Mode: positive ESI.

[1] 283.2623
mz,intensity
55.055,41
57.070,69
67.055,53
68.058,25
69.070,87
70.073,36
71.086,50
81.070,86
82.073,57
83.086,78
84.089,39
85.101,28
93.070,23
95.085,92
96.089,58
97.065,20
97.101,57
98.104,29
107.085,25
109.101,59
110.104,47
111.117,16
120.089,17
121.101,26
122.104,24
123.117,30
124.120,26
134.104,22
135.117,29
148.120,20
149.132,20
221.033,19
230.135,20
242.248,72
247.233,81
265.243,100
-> The ion is C18H35O2+. This scan alone may not settle the call. (p = 0.92). Eluted at 437 s.
Fragment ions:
- 55.055 C4H7+
- 57.070 C4H9+
- 67.055 C5H7+
- 69.070 C5H9+
- 71.086 C5H11+
- 81.070 C6H9+
- 83.086 C6H11+
- 85.101 C6H13+
- 93.070 C7H9+
- 95.085 C7H11+
- 97.065 C6H9O+
- 97.101 C7H13+
- 107.085 C8H11+
- 109.101 C8H13+
- 111.117 C8H15+
- 121.101 C9H13+
- 123.117 C9H15+
- 135.117 C10H15+
- 149.132 C11H17+

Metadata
Organism: Mus musculus
Acquired on: Q Exactive
Study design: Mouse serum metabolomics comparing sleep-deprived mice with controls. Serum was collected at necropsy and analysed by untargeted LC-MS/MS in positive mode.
Material: serum
Method: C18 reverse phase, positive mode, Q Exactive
Strain: C57BL/6N
Treatment: control (no sleep deprivation)
Extract: methanol-water (4:1)
Health: healthy
Title: ONR Primary - plasma
Repository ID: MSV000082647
